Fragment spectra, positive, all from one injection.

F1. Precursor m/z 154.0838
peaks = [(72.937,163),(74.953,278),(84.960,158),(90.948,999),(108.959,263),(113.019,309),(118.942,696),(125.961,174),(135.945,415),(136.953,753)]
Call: Likely inorganic or metal-containing ion.

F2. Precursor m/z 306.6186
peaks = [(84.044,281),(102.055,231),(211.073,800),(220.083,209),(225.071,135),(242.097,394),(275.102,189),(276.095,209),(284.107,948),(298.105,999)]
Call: By mass alone: 102.055 C4H8NO2+, 84.044 C4H6NO+. Commonly read as 84.044 (glutamate or glutamine fragment), though other structures fit.

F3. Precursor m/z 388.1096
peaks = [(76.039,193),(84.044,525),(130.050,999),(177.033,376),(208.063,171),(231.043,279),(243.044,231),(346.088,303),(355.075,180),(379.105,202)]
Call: By mass alone: 130.050 C5H8NO3+, 84.044 C4H6NO+, 76.039 C2H6NO2+. Commonly read as 84.044 (glutamate or glutamine fragment), though other structures fit.

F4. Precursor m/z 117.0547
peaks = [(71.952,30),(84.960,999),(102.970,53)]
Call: Tentative composition C5H9O3+. This spectrum alone may not be enough to confirm it. Much of the strong signal is not assigned to this ion.

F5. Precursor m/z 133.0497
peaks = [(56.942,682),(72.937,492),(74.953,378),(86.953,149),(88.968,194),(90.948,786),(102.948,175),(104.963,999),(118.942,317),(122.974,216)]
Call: Likely inorganic or metal-containing ion.

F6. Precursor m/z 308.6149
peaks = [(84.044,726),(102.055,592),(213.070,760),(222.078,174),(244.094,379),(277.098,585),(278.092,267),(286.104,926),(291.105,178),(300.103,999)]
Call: By mass alone: 102.055 C4H8NO2+, 84.044 C4H6NO+. Commonly read as 84.044 (glutamate or glutamine fragment), though other structures fit.

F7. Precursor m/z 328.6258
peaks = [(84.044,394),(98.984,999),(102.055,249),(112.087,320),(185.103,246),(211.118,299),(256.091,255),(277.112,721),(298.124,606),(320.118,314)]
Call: By mass alone: 112.087 C5H10N3+, 102.055 C4H8NO2+, 84.044 C4H6NO+. Commonly read as 84.044 (glutamate or glutamine fragment), though other structures fit.

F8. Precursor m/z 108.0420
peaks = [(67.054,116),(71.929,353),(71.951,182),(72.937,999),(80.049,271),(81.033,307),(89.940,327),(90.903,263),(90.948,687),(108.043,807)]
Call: By mass alone: 81.033 C5H5O+.

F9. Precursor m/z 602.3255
peaks = [(70.065,61,"C4H8N+"),(147.077,88,"C5H11N2O3+"),(183.113,82,"C9H15N2O2+"),(201.123,190,"C9H17N2O3+"),(211.118,82,"C8H19O6+"),(229.122,74,"C15H17O2+"),(286.151,77,"C11H20N5O4+"),(456.257,65),(474.268,138),(602.325,999,"precursor")]
Call: Tentatively CC(NC(=O)C(NC(=O)C(N)CCC(=O)O)C(C)C)C(=O)NC(CCCN=C(N)N)C(=O)NC(CCC(N)=O)C(=O)O or a related isomer (C24H43N9O9, [M+H]+). Class: Polypeptides.

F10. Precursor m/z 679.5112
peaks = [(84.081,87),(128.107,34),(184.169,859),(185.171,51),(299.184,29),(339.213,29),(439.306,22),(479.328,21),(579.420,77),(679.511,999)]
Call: By mass alone: 84.081 C5H10N+. Candidate ion formulas, none certain: C35H71N2O10+ 0.15.

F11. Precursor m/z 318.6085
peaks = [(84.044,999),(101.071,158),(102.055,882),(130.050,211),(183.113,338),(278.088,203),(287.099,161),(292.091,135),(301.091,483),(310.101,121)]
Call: By mass alone: 102.055 C4H8NO2+, 101.071 C4H9N2O+, 84.044 C4H6NO+. Commonly read as 84.044 (glutamate or glutamine fragment), though other structures fit.

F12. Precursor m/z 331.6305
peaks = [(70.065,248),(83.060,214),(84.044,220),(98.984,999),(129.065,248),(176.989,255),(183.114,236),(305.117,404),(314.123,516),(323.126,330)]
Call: By mass alone: 129.065 C5H9N2O2+, 84.044 C4H6NO+, 83.060 C4H7N2+, 70.065 C4H8N+. Commonly read as 84.044 (glutamate or glutamine fragment), 70.065 (proline immonium), though other structures fit.

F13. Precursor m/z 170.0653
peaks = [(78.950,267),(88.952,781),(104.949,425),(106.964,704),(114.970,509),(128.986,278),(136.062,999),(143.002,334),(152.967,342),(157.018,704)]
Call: By mass alone: 136.062 C5H6N5+. Commonly read as 136.062 (protonated adenine), though other structures fit.

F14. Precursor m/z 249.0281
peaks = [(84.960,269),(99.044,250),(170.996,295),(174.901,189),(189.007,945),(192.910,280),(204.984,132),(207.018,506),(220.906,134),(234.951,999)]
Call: Neutral losses: C2H2O to 207.018, C2H4O2 to 189.007. By mass alone: 99.044 C5H7O2+.

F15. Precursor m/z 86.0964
peaks = [(57.058,75),(58.065,133,"C3H8N+"),(68.049,57),(69.034,192),(69.070,360,"C5H9+"),(71.952,62),(86.096,999,"precursor")]
Call: C5H12N+; most likely C5H11N as [M+H]+. No structure assigned.
Candidates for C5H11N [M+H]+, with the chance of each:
  0.15 pentan-2-imine, CCCC(C)=N
  0.10 Piperidine, C1CCNCC1
  0.75 not listed

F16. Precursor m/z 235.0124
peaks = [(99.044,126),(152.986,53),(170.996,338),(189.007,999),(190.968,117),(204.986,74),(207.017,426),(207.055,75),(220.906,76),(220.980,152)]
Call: Neutral losses: CO to 207.017, CH2O2 to 189.007, CH2O2 + H2O to 170.996. By mass alone: 99.044 C5H7O2+.

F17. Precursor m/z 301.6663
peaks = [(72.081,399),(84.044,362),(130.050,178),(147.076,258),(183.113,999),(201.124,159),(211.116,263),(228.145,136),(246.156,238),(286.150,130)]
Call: By mass alone: 84.044 C4H6NO+, 72.081 C4H10N+. Commonly read as 84.044 (glutamate or glutamine fragment), though other structures fit.

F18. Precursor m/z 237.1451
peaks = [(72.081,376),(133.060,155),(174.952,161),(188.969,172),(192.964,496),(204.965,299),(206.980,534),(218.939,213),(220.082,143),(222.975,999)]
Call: By mass alone: 72.081 C4H10N+.

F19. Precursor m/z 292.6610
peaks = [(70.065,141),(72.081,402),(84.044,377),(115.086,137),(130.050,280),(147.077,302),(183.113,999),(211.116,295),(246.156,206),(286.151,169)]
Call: By mass alone: 84.044 C4H6NO+, 72.081 C4H10N+, 70.065 C4H8N+. Commonly read as 84.044 (glutamate or glutamine fragment), though other structures fit.

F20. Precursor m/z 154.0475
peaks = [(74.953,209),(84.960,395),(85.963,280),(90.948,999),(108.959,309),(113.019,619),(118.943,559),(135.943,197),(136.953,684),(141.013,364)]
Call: Likely inorganic or metal-containing ion.

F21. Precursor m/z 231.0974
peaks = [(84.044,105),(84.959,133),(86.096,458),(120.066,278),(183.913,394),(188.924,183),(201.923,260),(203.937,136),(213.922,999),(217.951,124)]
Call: Tentative composition C9H15N2O5+. This spectrum alone may not be enough to confirm it. Much of the strong signal is not assigned to this ion.

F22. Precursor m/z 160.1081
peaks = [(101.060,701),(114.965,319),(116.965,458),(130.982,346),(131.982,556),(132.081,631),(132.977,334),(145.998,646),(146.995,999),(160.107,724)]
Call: By mass alone: 101.060 C5H9O2+.

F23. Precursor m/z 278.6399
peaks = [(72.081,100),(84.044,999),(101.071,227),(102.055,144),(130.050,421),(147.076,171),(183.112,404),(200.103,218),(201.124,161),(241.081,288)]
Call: By mass alone: 72.081 C4H10N+.

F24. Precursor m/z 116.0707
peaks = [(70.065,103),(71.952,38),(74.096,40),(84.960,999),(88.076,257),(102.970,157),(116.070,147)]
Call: C5H10NO2+; most likely C5H9NO2 as [M+H]+. No structure assigned. Much of the strong signal is not assigned to this ion.

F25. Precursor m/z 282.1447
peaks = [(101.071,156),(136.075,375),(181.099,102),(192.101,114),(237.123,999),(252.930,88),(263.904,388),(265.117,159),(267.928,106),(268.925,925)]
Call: C13H20N3O4+; most likely C13H19N3O4 as [M+H]+. No structure assigned.

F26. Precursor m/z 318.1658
peaks = [(72.081,357,"C4H10N+"),(84.044,120,"C4H6NO+"),(90.055,499,"C3H8NO2+"),(102.055,135,"C4H8NO2+"),(138.091,76,"C8H12NO+"),(156.102,82,"C8H14NO2+"),(183.113,999,"C9H15N2O2+"),(201.123,640,"C9H17N2O3+"),(211.107,329,"C10H15N2O3+"),(229.117,158,"C10H17N2O4+")]
Call: Tentatively Glu-Val-Ala, CC(NC(=O)C(NC(=O)C(N)CCC(=O)O)C(C)C)C(=O)O or a related isomer (C13H23N3O6, [M+H]+).
Candidates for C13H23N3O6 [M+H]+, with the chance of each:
  0.24 Glu-Val-Ala, CC(NC(=O)C(NC(=O)C(N)CCC(=O)O)C(C)C)C(=O)O
  0.76 not listed

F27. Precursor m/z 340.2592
peaks = [(84.081,81,"C5H10N+"),(128.107,36),(184.169,999,"C11H22NO+"),(185.173,125),(227.177,34),(239.114,55),(340.260,31,"precursor")]
Call: Tentative composition C18H34N3O3+.

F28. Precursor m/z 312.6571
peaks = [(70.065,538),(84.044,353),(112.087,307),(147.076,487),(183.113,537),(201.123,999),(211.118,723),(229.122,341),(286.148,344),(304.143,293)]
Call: By mass alone: 112.087 C5H10N3+, 84.044 C4H6NO+, 70.065 C4H8N+. Commonly read as 84.044 (glutamate or glutamine fragment), 70.065 (proline immonium), though other structures fit.

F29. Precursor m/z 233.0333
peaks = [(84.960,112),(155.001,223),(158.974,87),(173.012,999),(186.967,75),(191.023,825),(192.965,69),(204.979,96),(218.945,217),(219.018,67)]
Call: Likely inorganic or metal-containing ion.

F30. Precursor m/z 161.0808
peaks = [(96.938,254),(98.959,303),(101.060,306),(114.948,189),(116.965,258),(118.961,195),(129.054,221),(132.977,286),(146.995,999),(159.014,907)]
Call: C7H13O4+; most likely C7H12O4 as [M+H]+. No structure assigned. Much of the strong signal is not assigned to this ion.

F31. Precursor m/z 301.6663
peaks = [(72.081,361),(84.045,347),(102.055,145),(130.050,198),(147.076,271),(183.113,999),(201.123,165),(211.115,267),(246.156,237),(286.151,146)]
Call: By mass alone: 84.045 C4H6NO+, 72.081 C4H10N+. Commonly read as 84.045 (glutamate or glutamine fragment), though other structures fit.

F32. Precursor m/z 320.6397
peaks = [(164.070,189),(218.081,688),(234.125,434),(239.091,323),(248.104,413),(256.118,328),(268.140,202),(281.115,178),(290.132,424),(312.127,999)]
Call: No confident match or formula.

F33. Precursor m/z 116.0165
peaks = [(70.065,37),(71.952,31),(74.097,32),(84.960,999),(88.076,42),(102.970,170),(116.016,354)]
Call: Likely inorganic or metal-containing ion.

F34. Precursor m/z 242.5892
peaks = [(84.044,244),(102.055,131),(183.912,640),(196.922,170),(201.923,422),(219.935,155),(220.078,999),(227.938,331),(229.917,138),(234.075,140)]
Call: Likely inorganic or metal-containing ion.
